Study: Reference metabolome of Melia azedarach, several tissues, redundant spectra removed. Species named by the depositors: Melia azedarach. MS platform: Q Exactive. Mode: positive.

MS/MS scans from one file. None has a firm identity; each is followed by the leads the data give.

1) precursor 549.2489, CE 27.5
401.194/10 383.184/14 365.175/31[C23H25O4+] 351.160/15[C22H23O4+] 333.148/26[C22H21O3+]
323.201/23[C22H27O2+] 321.149/14[C21H21O3+] 305.153/19 277.159/21[C20H21O+] 247.113/11[C18H15O+]
211.148/13[C16H19+] 197.097/14[C14H13O+] 183.117/13[C14H15+] 171.117/16[C13H15+] 157.101/14[C12H13+]
145.101/11[C11H13+] 143.086/11[C11H11+] 131.049/100[C9H7O+] 123.081/16[C8H11O+] 119.086/15[C9H11+]
105.070/10[C8H9+] 103.055/42[C8H7+]
Interpretation: Tentative composition C32H37O8+.

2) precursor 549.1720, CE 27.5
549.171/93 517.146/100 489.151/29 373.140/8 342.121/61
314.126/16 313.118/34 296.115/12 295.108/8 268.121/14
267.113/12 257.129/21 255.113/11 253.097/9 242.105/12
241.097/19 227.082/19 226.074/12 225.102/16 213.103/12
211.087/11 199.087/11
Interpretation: Formula candidates: C25H29N2O12+, score 0.45.

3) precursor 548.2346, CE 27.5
409.149/35 391.139/27 373.129/10 361.129/8 265.107/33[C14H17O5+]
219.102/100[C13H15O3+] 217.086/8[C13H13O3+] 201.091/25[C13H13O2+] 191.107/10[C12H15O2+] 189.091/14[C12H13O2+]
175.112/11[C12H15O+] 173.096/42[C12H13O+] 171.081/9[C12H11O+] 157.102/11[C12H13+] 155.085/11[C12H11+]
147.080/10[C10H11O+] 145.101/22[C11H13+] 143.086/10[C11H11+] 131.086/16[C10H11+] 127.039/10[C6H7O3+]
105.070/8[C8H9+] 97.029/11[C5H5O2+]
Interpretation: Tentative composition C24H38NO13+.

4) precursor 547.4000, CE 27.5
547.400/100[C33H55O6+ precursor] 529.389/83[C33H53O5+ (H2O lost)] 337.274/52[C21H37O3+] 267.159/54[C15H23O4+] 193.123/27[C12H17O2+]
121.102/21[C9H13+] 119.086/26[C9H11+] 109.102/28[C8H13+] 107.086/26[C8H11+] 105.070/30[C8H9+]
97.102/21[C7H13+] 95.086/57[C7H11+] 95.050/32[C6H7O+] 93.071/44[C7H9+] 91.055/39[C7H7+]
83.086/33[C6H11+] 81.071/77[C6H9+] 81.034/60[C5H5O+] 79.055/41[C6H7+] 69.071/33[C5H9+]
67.055/82[C5H7+] 55.055/37[C4H7+]
Interpretation: Tentative composition C33H55O6+.

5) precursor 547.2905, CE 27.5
529.280/94[C30H41O8+ (H2O lost)] 409.238/37[C26H33O4+] 243.138/57[C16H19O2+] 225.127/34[C16H17O+] 213.127/44[C15H17O+]
199.112/42[C14H15O+] 173.096/31[C12H13O+] 171.117/26[C13H15+] 157.101/30[C12H13+] 145.101/33[C11H13+]
131.086/31[C10H11+] 119.086/42[C9H11+] 108.045/29 107.086/29[C8H11+] 105.070/47[C8H9+]
95.086/26[C7H11+] 93.071/34[C7H9+] 91.055/37[C7H7+] 83.050/100[C5H7O+] 81.070/33[C6H9+]
79.055/30[C6H7+] 67.055/26[C5H7+]
Interpretation: C30H43O9+; most likely C30H42O9 as [M+H]+. No structure assigned.

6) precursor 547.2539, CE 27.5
529.243/100 213.127/28[C15H17O+] 185.132/30[C14H17+] 183.117/66[C14H15+] 171.117/60[C13H15+]
169.102/28[C13H13+] 163.076/26[C10H11O2+] 159.117/33[C12H15+] 159.081/24[C11H11O+] 157.101/48[C12H13+]
147.081/29[C10H11O+] 145.101/31[C11H13+] 143.085/27[C11H11+] 133.101/33[C10H13+] 131.086/29[C10H11+]
131.049/27[C9H7O+] 119.086/50[C9H11+] 117.070/24[C9H9+] 105.070/42[C8H9+] 95.050/25[C6H7O+]
91.055/37[C7H7+] 83.050/32[C5H7O+]
Interpretation: C29H39O10+; most likely C29H38O10 as [M+H]+. No structure assigned.

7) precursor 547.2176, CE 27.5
469.184/69 451.171/67 317.101/100 187.075/46[C12H11O2+] 185.096/48[C13H13O+]
183.118/65[C14H15+] 171.117/61[C13H15+] 171.081/47[C12H11O+] 169.101/55[C13H13+] 161.060/58[C10H9O2+]
159.081/56[C11H11O+] 157.101/62[C12H13+] 143.086/60[C11H11+] 133.065/46[C9H9O+] 131.086/55[C10H11+]
121.065/49[C8H9O+] 119.086/63[C9H11+] 105.071/90[C8H9+] 95.050/53[C6H7O+] 91.055/82[C7H7+]
83.050/72[C5H7O+] 79.055/50[C6H7+]
Interpretation: Tentative composition C28H35O11+.

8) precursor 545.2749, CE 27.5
467.244/39[C28H35O6+ (C2H6O3 lost)] 449.232/43 407.222/81[C26H31O4+] 389.212/100 379.227/53[C25H31O3+]
371.201/38 361.216/95[C25H29O2+] 343.206/57 237.164/37[C18H21+] 221.133/36[C17H17+]
177.091/73[C11H13O2+] 157.102/46[C12H13+] 149.096/58[C10H13O+] 145.101/75[C11H13+] 143.086/39[C11H11+]
131.086/73[C10H11+] 119.086/75[C9H11+] 107.086/49[C8H11+] 105.070/65[C8H9+] 95.050/70[C6H7O+]
93.070/34[C7H9+] 91.055/45[C7H7+]
Interpretation: C30H41O9+; most likely C30H40O9 as [M+H]+. No structure assigned.

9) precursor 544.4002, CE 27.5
453.337/21[C30H45O3+ (C3H9NO2 lost)] 381.279/100[C26H37O2+] 313.253/58[C22H33O+] 227.128/20[C12H19O4+] 161.133/24[C12H17+]
159.117/16[C12H15+] 145.102/23[C11H13+] 135.117/17[C10H15+] 133.101/21[C10H13+] 121.102/24[C9H13+]
119.086/27[C9H11+] 109.102/23[C8H13+] 107.086/28[C8H11+] 105.070/25[C8H9+] 95.086/35[C7H11+]
95.050/29[C6H7O+] 93.071/35[C7H9+] 91.055/16[C7H7+] 81.071/31[C6H9+] 79.055/23[C6H7+]
69.034/33[C4H5O+] 67.055/28[C5H7+]
Interpretation: C33H54NO5+; most likely C33H50O5 as [M+NH4]+. No structure assigned.

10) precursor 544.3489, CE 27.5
405.264/33 387.253/35 145.101/30[C11H13+] 133.101/31[C10H13+] 131.086/37[C10H11+]
121.102/44[C9H13+] 119.086/40[C9H11+] 117.070/29[C9H9+] 109.102/32[C8H13+] 107.086/49[C8H11+]
105.070/51[C8H9+] 97.029/34[C5H5O2+] 95.086/71[C7H11+] 93.071/85[C7H9+] 91.055/68[C7H7+]
81.071/97[C6H9+] 81.034/73[C5H5O+] 79.055/76[C6H7+] 69.071/30[C5H9+] 69.034/40[C4H5O+]
67.055/100[C5H7+] 55.055/33[C4H7+]
Interpretation: Tentative composition C28H50NO9+.

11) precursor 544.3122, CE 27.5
365.233/8[C21H33O5+] 347.222/100[C21H31O4+] 329.211/7 311.200/4 303.196/43[C19H27O3+]
299.201/34[C20H27O2+] 285.185/24[C19H25O2+] 281.190/5[C20H25O+] 273.185/17[C18H25O2+] 257.190/4
255.175/54[C18H23O+] 159.117/5[C12H15+] 157.101/5[C12H13+] 145.101/7[C11H13+] 143.086/7[C11H11+]
135.081/4[C9H11O+] 131.086/4 119.086/4[C9H11+] 109.065/10[C7H9O+] 105.070/5[C8H9+]
93.070/4[C7H9+] 85.029/6[C4H5O2+]
Interpretation: Tentative composition C27H46NO10+.

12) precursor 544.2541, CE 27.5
405.191/18[C22H29O7+] 387.180/9 355.154/13[C21H23O5+] 193.086/18[C11H13O3+] 181.086/5[C10H13O3+]
179.071/4 177.091/3 167.070/100[C9H11O3+] 163.076/14[C10H11O2+] 161.060/6[C10H9O2+]
151.075/4 137.060/4 133.065/7[C9H9O+] 131.049/8[C9H7O+] 123.044/6[C7H7O2+]
107.050/8[C7H7O+] 105.070/6[C8H9+] 105.034/4[C7H5O+] 103.055/4[C8H7+] 79.055/5[C6H7+]
Interpretation: Tentative composition C29H38NO9+.

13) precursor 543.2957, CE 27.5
407.222/68[C26H31O4+] 389.212/75 197.133/51[C15H17+] 185.133/53[C14H17+] 183.117/33[C14H15+]
173.096/68[C12H13O+] 171.117/75[C13H15+] 161.096/41[C11H13O+] 159.117/33[C12H15+] 157.101/49[C12H13+]
147.080/100[C10H11O+] 145.101/39[C11H13+] 143.086/32[C11H11+] 133.102/40[C10H13+] 129.070/37[C10H9+]
119.086/52[C9H11+] 117.070/40[C9H9+] 105.070/52[C8H9+] 93.071/33[C7H9+] 91.055/53[C7H7+]
83.050/84[C5H7O+] 55.055/43[C4H7+]
Interpretation: C31H43O8+; most likely C31H42O8 as [M+H]+. No structure assigned.

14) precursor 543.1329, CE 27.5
543.133/100[C21H28NaO15+ precursor] 381.080/10[C15H18NaO10+] 363.069/1[C15H16NaO9+] 307.162/1 304.360/1
107.890/1 96.095/1 71.064/1 71.061/1
Interpretation: Tentative composition C21H28NaO15+.

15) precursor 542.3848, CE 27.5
542.385/100[C33H52NO5+ precursor] 451.321/12[C30H43O3+ (C3H9NO2 lost)] 173.133/3[C13H17+] 159.117/4[C12H15+] 147.117/3[C11H15+]
145.101/4[C11H13+] 133.102/4[C10H13+] 121.102/4[C9H13+] 119.086/4[C9H11+] 114.092/3[C6H12NO+]
111.081/4[C7H11O+] 110.097/3[C7H12N+] 109.102/3[C8H13+] 107.086/4[C8H11+] 105.070/4[C8H9+]
100.076/7[C5H10NO+] 95.086/5[C7H11+] 93.071/6[C7H9+] 83.050/25[C5H7O+] 81.071/4[C6H9+]
58.066/27[C3H8N+] 55.055/4[C4H7+]
Interpretation: Tentative composition C33H52NO5+.

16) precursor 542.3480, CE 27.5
465.301/10[C30H41O4+ (C2H7NO2 lost)] 393.243/100[C26H33O3+] 375.232/17 365.248/13[C25H33O2+] 215.144/11[C15H19O+]
214.131/16 213.128/18[C15H17O+] 185.133/13[C14H17+] 171.117/10[C13H15+] 157.102/11[C12H13+]
145.101/13[C11H13+] 133.101/14[C10H13+] 131.086/10[C10H11+] 119.086/18[C9H11+] 109.065/19[C7H9O+]
107.086/10[C8H11+] 105.070/18[C8H9+] 93.071/12[C7H9+] 91.055/14[C7H7+] 81.071/51[C6H9+]
79.055/16[C6H7+] 67.055/10[C5H7+]
Interpretation: Tentative composition C32H48NO6+.

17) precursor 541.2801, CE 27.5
423.216/98 405.206/100[C26H29O4+] 387.195/73 375.196/31[C25H27O3+] 221.133/22[C17H17+]
207.117/23[C16H15+] 199.112/22[C14H15O+] 195.117/21[C15H15+] 183.117/26[C14H15+] 171.117/29[C13H15+]
169.102/22[C13H13+] 157.102/28[C12H13+] 145.101/26[C11H13+] 133.101/29[C10H13+] 119.086/48[C9H11+]
105.070/46[C8H9+] 95.050/25[C6H7O+] 93.071/26[C7H9+] 91.055/37[C7H7+] 83.050/60[C5H7O+]
81.071/21[C6H9+] 55.055/37[C4H7+]
Interpretation: Tentative composition C31H41O8+.
Possible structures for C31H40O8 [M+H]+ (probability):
- Calbistrin A, CC(C=CC=C(C)C(O)C(C)C(=O)OC1CC(C)C=C2C=CC3(C)OC(O)CC(=O)C3(C)C21)=CC=CC(=O)O, p=14%
- other, p=86%

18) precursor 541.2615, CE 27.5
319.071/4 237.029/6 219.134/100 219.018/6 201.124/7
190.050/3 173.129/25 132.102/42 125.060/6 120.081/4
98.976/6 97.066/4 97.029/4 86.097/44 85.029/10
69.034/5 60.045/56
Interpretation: Fragments with one fitting formula: 173.129 C8H17N2O2+, 132.102 C6H14NO2+, 125.060 C7H9O2+, 86.097 C5H12N+, 85.029 C4H5O2+. Possible markers: 86.097 (leucine or isoleucine immonium).

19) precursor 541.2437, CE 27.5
541.242/94[C30H37O9+ precursor] 481.223/40[C28H33O7+ (C2H4O2 lost)] 421.201/73 403.191/100[C26H27O4+] 385.179/45
375.196/48[C25H27O3+] 373.180/57[C25H25O3+] 231.138/47[C15H19O2+] 185.133/49[C14H17+] 183.117/61[C14H15+]
171.117/96[C13H15+] 169.101/40[C13H13+] 163.076/52[C10H11O2+] 157.101/58[C12H13+] 147.081/55[C10H11O+]
143.086/41[C11H11+] 133.101/65[C10H13+] 131.086/52[C10H11+] 119.086/72[C9H11+] 117.070/49[C9H9+]
105.070/52[C8H9+] 91.055/61[C7H7+]
Interpretation: Tentative composition C30H37O9+.

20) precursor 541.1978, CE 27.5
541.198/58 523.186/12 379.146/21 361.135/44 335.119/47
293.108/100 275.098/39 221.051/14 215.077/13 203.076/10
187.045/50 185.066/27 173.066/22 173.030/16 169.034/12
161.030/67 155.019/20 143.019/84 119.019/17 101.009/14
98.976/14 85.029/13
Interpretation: Neutral losses: C6H10O5 to 379.146, C6H12O6 to 361.135. Fragments with one fitting formula: 85.029 C4H5O2+. Formula candidates: C26H34N2NaO7S+, score 0.28.

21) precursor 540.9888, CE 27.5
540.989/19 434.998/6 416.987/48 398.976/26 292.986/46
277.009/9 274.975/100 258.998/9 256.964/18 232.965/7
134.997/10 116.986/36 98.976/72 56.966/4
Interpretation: Reads as inorganic or metal-containing ion.

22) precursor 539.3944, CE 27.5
521.385/68[C31H53O6+ (H2O lost)] 313.274/100[C19H37O3+] 283.154/59[C15H23O5+] 227.128/98[C12H19O4+] 181.122/10
163.112/47[C11H15O+] 145.101/23[C11H13+] 135.117/42[C10H15+] 121.102/10[C9H13+] 109.102/12[C8H13+]
107.086/18[C8H11+] 95.086/51[C7H11+] 93.071/33[C7H9+] 85.102/12[C6H13+] 83.086/16[C6H11+]
81.071/25[C6H9+] 79.055/20[C6H7+] 71.086/24[C5H11+] 67.055/18[C5H7+] 57.071/38[C4H9+]
57.034/13[C3H5O+] 55.055/13[C4H7+]
Interpretation: Tentative composition C31H55O7+.
